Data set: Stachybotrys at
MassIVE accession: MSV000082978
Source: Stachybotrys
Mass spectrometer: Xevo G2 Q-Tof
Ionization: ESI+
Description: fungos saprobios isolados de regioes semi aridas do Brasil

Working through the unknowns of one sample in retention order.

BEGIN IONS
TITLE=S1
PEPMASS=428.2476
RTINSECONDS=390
95.085 120 C7H11+
121.098 134
130.050 93 C5H8NO3+
150.055 165 C8H8NO2+
151.062 92
162.056 92
163.047 99
177.066 717
178.050 999 C9H8NO3+
178.073 803
179.058 226 C9H9NO3+•
179.078 128
180.061 102
190.048 121
191.054 156
192.064 280 C10H10NO3+
216.063 102
217.095 129
222.076 329 C11H12NO4+
236.054 619 C11H10NO5+
246.111 172 C14H16NO3+
370.197 99
384.215 106 C23H30NO4+ (loss of C2H4O)
385.218 756
386.230 271 C23H32NO4+ (loss of C2H2O)
387.234 102
410.231 141 C25H32NO4+ (loss of H2O)
412.248 168
END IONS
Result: Tentative composition C25H34NO5+.

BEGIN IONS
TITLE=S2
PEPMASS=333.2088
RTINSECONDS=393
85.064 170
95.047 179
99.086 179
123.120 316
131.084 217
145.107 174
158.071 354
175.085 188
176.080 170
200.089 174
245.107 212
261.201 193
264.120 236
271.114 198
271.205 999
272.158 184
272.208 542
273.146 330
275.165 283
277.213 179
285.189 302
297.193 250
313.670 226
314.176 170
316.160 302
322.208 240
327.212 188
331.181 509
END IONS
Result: Tentative composition C20H29O4+.

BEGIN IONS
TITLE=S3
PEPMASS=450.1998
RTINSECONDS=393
69.070 50 C5H9+
81.069 76 C6H9+
95.086 37
109.101 31
122.023 39
123.118 29
137.133 36
150.055 93 C8H8NO2+
161.060 50 C10H9O2+
176.035 50 C9H6NO3+
178.050 999 C9H8NO3+
179.054 206
190.049 67 C10H8NO3+
192.065 30
204.064 33
216.065 32
218.080 48 C12H12NO3+
234.112 172 C13H16NO3+
246.113 61 C14H16NO3+
258.005 131 C9H8NO6S+
260.126 46
298.036 31
300.157 28
302.176 76
314.175 133 C19H24NO3+
326.068 32
370.238 617 C23H32NO3+ (loss of SO3)
371.241 154
END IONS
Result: [M+H]+ of C23H31NO6S; a weak lead is Chartarutine C, CC(C)=CCCC(C)=CCCC(C)=CCc1c(O)cc2c(c1OS(=O)(=O)O)CNC2=O or something close to it. Likely class: Prenol lipids.
Chance of each structure for C23H31NO6S [M+H]+: Chartarutine C, CC(C)=CCCC(C)=CCCC(C)=CCc1c(O)cc2c(c1OS(=O)(=O)O)CNC2=O (11%) | not listed (89%)

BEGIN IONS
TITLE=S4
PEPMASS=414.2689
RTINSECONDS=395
95.086 220 C7H11+
109.101 160 C8H13+
121.100 105 C9H13+
123.116 104 C9H15+
124.077 239 C7H10NO+
135.117 94 C10H15+
155.080 97
163.042 135
176.034 161 C9H6NO3+
178.049 187 C9H8NO3+
192.030 149 C9H6NO4+
204.065 300 C11H10NO3+
205.074 95
206.163 140
214.049 130 C12H8NO3+
216.067 113
222.076 999 C11H12NO4+
228.066 121 C13H10NO3+
230.081 204 C13H12NO3+
276.121 136 C15H18NO4+
278.140 152
346.200 165 C20H28NO4+ (loss of C5H8)
347.204 116
358.195 95
364.189 145
382.204 132
412.213 121
414.263 963 C25H36NO4+ (precursor)
END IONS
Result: Tentative composition C25H36NO4+.
Chance of each structure for C25H35NO4 [M+H]+: CC(C)=CCCC(C)=CCCC(C)=CCc1c(O)cc2c(c1O)CN(CCO)C2=O (21%) | CCCCOc1c(OCC=C(C)CCC=C(C)C)c(=O)n(C)c2cc(OC)ccc12 (8%) | CCCCOc1c(OCC=C(C)CCC=C(C)C)c2ccc(OC)cc2n(C)c1=O (6%) | CCCCOc1ccc2c(OCC=C(C)CCC=C(C)C)c(OC)c(=O)n(C)c2c1 (4%) | not listed (61%)

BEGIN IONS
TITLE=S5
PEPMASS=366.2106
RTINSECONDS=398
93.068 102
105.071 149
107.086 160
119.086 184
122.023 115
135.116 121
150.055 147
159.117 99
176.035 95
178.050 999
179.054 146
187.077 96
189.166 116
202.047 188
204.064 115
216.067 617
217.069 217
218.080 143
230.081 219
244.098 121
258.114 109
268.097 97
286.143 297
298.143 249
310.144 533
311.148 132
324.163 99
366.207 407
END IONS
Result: Precursor loses C4H8 to 310.144, C5H8 to 298.143. Low-mass fragments fit 159.117 C12H15+, 135.116 C10H15+, 119.086 C9H11+, 107.086 C8H11+. Formula: undetermined. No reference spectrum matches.

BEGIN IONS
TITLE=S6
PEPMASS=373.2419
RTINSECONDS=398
79.054 105 C6H7+
81.070 210 C6H9+
91.053 145 C7H7+
93.070 105 C7H9+
95.085 113 C7H11+
107.085 136 C8H11+
109.065 220 C7H9O+
109.101 137 C8H13+
119.048 109 C8H7O+
119.086 107 C9H11+
121.064 113 C8H9O+
121.103 97
131.082 95
135.116 102 C10H15+
137.060 533 C8H9O2+
138.063 84
163.039 229 C9H7O3+
165.054 999 C9H9O3+
166.058 125
167.070 274 C9H11O3+
178.049 71
191.180 386 C14H23+
192.186 67
205.159 69 C14H21O+
337.215 69 C23H29O2+ (loss of 2 H2O)
355.236 98
371.226 194
373.239 958 C23H33O4+ (precursor)
END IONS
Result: C23H33O4+; most likely C23H32O4 as [M+H]+. No structure assigned.
Chance of each structure for C23H32O4 [M+H]+: LL-Z1272.Episilon, CC(=CCc1c(O)cc(C)c(C=O)c1O)CCC1(C)C(C)CCC(=O)C1C (22%) | Cc1cc(O)c2c(c1C=O)OC1(C2)C(C)CCC2C(C)(C)C(O)CCC21C (20%) | Cc1c(C=O)cc(O)c2c1OC1(C2)C(C)CCC2C(C)(C)C(O)CCC21C (7%) | not listed (51%)

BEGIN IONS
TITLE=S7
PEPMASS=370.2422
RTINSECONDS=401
81.070 42 C6H9+
109.103 22
122.024 81 C6H4NO2+
123.115 28
124.039 60 C6H6NO2+
135.042 27
137.060 29
137.132 69 C10H17+
147.044 39
150.055 103 C8H8NO2+
151.060 24
161.059 51 C10H9O2+
162.062 22
163.039 48 C9H7O3+
165.054 77 C9H9O3+
178.050 999 C9H8NO3+
179.054 117
189.092 49 C12H13O2+
190.049 91 C10H8NO3+
192.067 35
204.066 92 C11H10NO3+
205.066 28
218.081 54 C12H12NO3+
232.096 50 C13H14NO3+
234.112 171 C13H16NO3+
246.112 32
302.176 38
370.237 119 C23H32NO3+ (precursor)
END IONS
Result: [M+H]+ of C23H31NO3; a weak lead is Chartarutine B, CC(C)=CCCC(C)=CCCC(C)=CCc1c(O)cc2c(c1O)CNC2=O or something close to it. Likely class: Prenol lipids.
Chance of each structure for C23H31NO3 [M+H]+: Chartarutine B, CC(C)=CCCC(C)=CCCC(C)=CCc1c(O)cc2c(c1O)CNC2=O (23%) | not listed (77%)

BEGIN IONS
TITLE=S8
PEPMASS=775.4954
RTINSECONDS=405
109.101 11
123.117 17
137.132 36
178.050 701 C9H8NO3+
179.053 67
180.063 13
190.050 14
191.179 14
192.065 22
204.066 26
206.081 15
218.081 21
232.096 35
234.112 154 C13H16NO3+
235.116 23
246.112 34
248.129 14
274.144 11
288.159 13
302.176 34
303.178 11
314.175 10
370.238 999 C23H32NO3+
371.241 247
372.243 29
388.248 229 C23H34NO4+
389.249 67
390.251 13
END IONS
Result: Tentative composition C46H67N2O8+. This ion alone may not settle the call.

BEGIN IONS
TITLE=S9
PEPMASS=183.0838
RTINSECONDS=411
51.022 26
53.038 22
55.935 21
56.941 48
72.935 32
74.952 23
77.038 182 C6H5+ phenyl
78.041 30
85.937 20
87.041 20
90.946 24
90.956 20
95.049 175 C6H7O+ (loss of C7H4)
95.090 23
96.052 48
97.968 202
105.034 999 C7H5O+ benzoyl
106.046 61
107.085 35
113.963 129
115.053 32
115.979 31
123.083 22
123.116 21
131.974 173
141.957 51
154.991 33
178.049 39
END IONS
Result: [M+H]+ of C13H10O, probably Benzophenone, O=C(c1ccccc1)c1ccccc1. Likely class: Benzene and substituted derivatives.
Chance of each structure for C13H10O [M+H]+: Benzophenone, O=C(c1ccccc1)c1ccccc1 (71%) | 1-phenylhepta-2,4-diyn-1-one, CCC#CC#CC(=O)c1ccccc1 (6%) | 2-cyclopenta-2,4-dien-1-ylidene-1-phenylethanone, O=C(C=C1C=CC=C1)c1ccccc1 (5%) | C=C1C=CC=C1C(=O)c1ccccc1 (in silico) (3%) | not listed (15%)

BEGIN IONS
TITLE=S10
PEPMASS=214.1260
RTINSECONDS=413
53.038 40 C4H5+
69.070 249 C5H9+
70.073 33
71.048 31
77.039 57 C6H5+
91.054 71 C7H7+
95.049 36
95.086 42 C7H11+
102.046 72
103.053 220 C8H7+
105.046 251
117.057 46
118.065 300 C8H8N+ (loss of C6H8O)
121.064 56 C8H9O+ (loss of C6H7N)
122.061 35
128.050 47
130.065 999 C9H8N+ (loss of C5H8O)
131.067 121
143.087 33
146.059 263 C9H8NO+ (loss of C5H8)
147.062 32
158.060 853 C10H8NO+ (loss of C4H8)
159.062 192
177.164 71
186.127 104 C13H16N+ (loss of CO)
187.134 40
212.144 54
214.123 146 C14H16NO+ (precursor)
END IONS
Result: C14H16NO+; most likely C14H15NO as [M+H]+. No structure assigned. Likely class: Indoles and derivatives.
Chance of each structure for C14H15NO [M+H]+: 6-(3-methylbut-2-enyl)-1H-indole-3-carbaldehyde, CC(C)=CCc1ccc2c(C=O)c[nH]c2c1 (18%) | CC(C)=CCc1ccc2[nH]cc(C=O)c2c1 (in silico) (3%) | not listed (79%)

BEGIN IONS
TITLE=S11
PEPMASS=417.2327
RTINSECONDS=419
91.055 75 C7H7+
107.085 96 C8H11+
109.101 53 C8H13+
119.086 99 C9H11+
121.101 108 C9H13+
133.100 61
135.117 174 C10H15+
149.024 56 C8H5O3+
165.055 54 C9H9O3+
177.018 999 C9H5O4+
177.162 39
178.022 74
181.051 47
187.148 40 C14H19+
189.164 181 C14H21+
191.180 111
205.050 165 C11H9O4+
209.045 486 C10H9O5+
219.063 48
233.080 54 C13H13O4+
245.080 62 C14H13O4+
367.189 171 C23H27O4+ (loss of CH6O2)
369.202 41
385.200 227 C23H29O5+ (loss of CH4O)
386.206 60
399.219 280
400.220 83
417.227 241 C24H33O6+ (precursor)
END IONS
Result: C24H33O6+; most likely C24H32O6 as [M+H]+. No structure assigned.
Chance of each structure for C24H32O6 [M+H]+: Stachartin G, COC1OC(=O)c2c1cc(O)c1c2OC2(C1)C(C)CCC1C(C)(C)C(O)CCC12C (26%) | not listed (74%)

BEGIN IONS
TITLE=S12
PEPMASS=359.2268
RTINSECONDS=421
69.071 45 C5H9+
91.053 56 C7H7+
93.069 78 C7H9+
95.086 89 C7H11+
105.035 51
105.070 47 C8H9+
107.046 49
107.086 89 C8H11+
109.101 48 C8H13+
119.085 189 C9H11+
121.101 72 C9H13+
129.069 86 C10H9+
133.100 128 C10H13+
135.046 69
135.117 54 C10H15+
147.118 71
153.055 303 C8H9O3+
159.074 87
175.148 85 C13H19+
189.163 130 C14H21+
190.169 43
205.087 55
233.113 47
257.120 43
323.201 92 C22H27O2+ (loss of 2 H2O)
341.208 49 C22H29O3+ (loss of H2O)
357.206 54
359.222 999 C22H31O4+ (precursor)
END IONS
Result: Tentative composition C22H31O4+.

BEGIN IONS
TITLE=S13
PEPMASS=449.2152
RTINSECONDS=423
97.101 22
109.100 31
124.076 18
149.070 25
176.058 19
177.065 372 C9H9N2O2+
178.049 54 C9H8NO3+
178.073 233 C9H10N2O2+•
189.065 85 C10H9N2O2+
190.049 17
202.050 26
203.080 76
215.116 24
216.065 62 C12H10NO3+
217.097 33
232.096 21
233.130 19
244.095 18
245.130 26
286.143 16
296.022 54
298.038 23
345.257 18
368.221 30
369.253 999 C23H33N2O2+ (loss of SO3)
370.255 210
371.259 55
430.307 24
END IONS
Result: C23H33N2O5S+; most likely C23H32N2O5S as [M+H]+. No structure assigned. Likely class: Prenol lipids.
Chance of each structure for C23H32N2O5S [M+H]+: Chartarutine D, CC(C)=CCCC(C)=CCCC(C)=CCc1c(O)cc2c(c1OS(=O)(=O)O)CN=C2N (49%) | not listed (51%)

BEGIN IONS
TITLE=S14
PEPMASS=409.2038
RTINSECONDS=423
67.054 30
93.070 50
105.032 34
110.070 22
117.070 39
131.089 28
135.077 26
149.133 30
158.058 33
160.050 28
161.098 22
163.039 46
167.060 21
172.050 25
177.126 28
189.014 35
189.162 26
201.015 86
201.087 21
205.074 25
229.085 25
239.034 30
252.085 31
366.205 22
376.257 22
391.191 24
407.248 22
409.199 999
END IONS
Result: Low-mass fragments fit 117.070 C9H9+, 93.070 C7H9+, 67.054 C5H7+. Formula: undetermined. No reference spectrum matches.

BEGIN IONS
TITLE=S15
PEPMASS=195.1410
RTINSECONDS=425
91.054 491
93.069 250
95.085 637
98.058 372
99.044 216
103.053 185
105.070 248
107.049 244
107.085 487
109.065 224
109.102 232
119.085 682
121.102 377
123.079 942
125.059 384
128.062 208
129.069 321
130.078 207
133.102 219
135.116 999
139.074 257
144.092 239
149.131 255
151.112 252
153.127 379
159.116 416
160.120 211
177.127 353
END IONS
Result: Precursor loses H2O to 177.127. Formula: undetermined. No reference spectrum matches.

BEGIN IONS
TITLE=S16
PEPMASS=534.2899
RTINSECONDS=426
91.054 15
107.087 8
119.086 16
135.116 16
151.039 10
177.057 9
189.163 14
190.169 8
191.056 8
204.066 7
207.172 11
232.096 8
252.100 16
280.097 124 C17H14NO3+
281.103 117
282.108 20
287.161 12
326.101 8
387.211 7
488.280 651 C31H38NO4+ (loss of CH2O2)
489.283 195
490.285 35
491.285 7
497.277 9
504.272 32 C31H38NO5+ (loss of CH2O)
505.275 11
516.278 13
534.284 999 C32H40NO6+ (precursor)
END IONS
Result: [M+H]+ of C32H39NO6; a weak lead is CC1CCC2C(C)(C)C(O)CCC2(C)C12Cc1c(O)cc3c(c1O2)CN(C(Cc1ccccc1)C(=O)O)C3=O or something close to it.
Chance of each structure for C32H39NO6 [M+H]+: CC1CCC2C(C)(C)C(O)CCC2(C)C12Cc1c(O)cc3c(c1O2)CN(C(Cc1ccccc1)C(=O)O)C3=O (40%) | CC1CCC2C(C)(C)C(O)CCC23Oc2c(c(OCc4ccccc4)cc4c2CN(CC(=O)O)C4=O)CC13C (17%) | not listed (43%)

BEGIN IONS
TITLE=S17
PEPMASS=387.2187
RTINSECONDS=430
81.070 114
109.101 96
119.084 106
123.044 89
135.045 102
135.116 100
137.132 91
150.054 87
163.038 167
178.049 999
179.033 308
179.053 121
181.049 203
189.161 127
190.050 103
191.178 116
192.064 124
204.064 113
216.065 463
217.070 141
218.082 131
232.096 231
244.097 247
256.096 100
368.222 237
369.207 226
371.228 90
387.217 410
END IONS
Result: Ion formula C23H31O5+; adduct and structure open. A better scan would help confirm this. Much of the strong signal is not assigned to this ion.

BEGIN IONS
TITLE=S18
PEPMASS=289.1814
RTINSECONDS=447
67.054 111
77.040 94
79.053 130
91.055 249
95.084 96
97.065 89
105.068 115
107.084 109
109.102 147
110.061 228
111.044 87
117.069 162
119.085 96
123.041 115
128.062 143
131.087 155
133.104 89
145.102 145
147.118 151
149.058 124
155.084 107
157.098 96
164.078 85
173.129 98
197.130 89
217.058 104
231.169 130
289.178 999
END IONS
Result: Tentative composition C18H25O3+. A better scan would help confirm this.

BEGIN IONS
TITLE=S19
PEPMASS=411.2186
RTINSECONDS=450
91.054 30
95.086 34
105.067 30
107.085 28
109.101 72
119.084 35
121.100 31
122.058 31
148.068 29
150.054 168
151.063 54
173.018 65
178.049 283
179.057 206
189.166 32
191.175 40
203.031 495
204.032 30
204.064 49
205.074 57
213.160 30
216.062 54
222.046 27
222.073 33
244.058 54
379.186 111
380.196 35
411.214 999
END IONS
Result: Tentative composition C23H32NaO5+. A better scan would help confirm this.
